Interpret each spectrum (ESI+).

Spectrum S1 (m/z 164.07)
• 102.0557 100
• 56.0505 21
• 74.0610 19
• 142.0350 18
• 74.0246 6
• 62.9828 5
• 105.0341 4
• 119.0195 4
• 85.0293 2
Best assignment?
Low-mass fragments fit 102.0557 C4H8NO2+, 74.0610 C3H8NO+, 74.0246 C2H4NO2+, 56.0505 C3H6N+. Formula: undetermined. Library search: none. Eluted at 19.1 min.

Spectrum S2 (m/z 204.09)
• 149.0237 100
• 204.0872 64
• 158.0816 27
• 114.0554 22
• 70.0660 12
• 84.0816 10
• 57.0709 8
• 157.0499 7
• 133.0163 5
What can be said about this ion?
Low-mass fragments fit 84.0816 C5H10N+, 70.0660 C4H8N+, 57.0709 C4H9+. Formula: undetermined. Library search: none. Eluted at 19.1 min.

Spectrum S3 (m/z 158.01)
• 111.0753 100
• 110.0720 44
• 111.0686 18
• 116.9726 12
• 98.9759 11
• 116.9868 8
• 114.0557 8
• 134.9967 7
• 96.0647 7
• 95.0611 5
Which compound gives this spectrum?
Formula: undetermined. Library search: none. Eluted at 19.1 min.

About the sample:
Instrument: Q Exactive
Preparation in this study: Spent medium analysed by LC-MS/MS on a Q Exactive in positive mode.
This injection: method: Q Exactive, positive mode, LC-MS/MS; run type: medium control; treatment: no bacteria (control); material: spent medium
Data set: Avena isolates exudates uptake
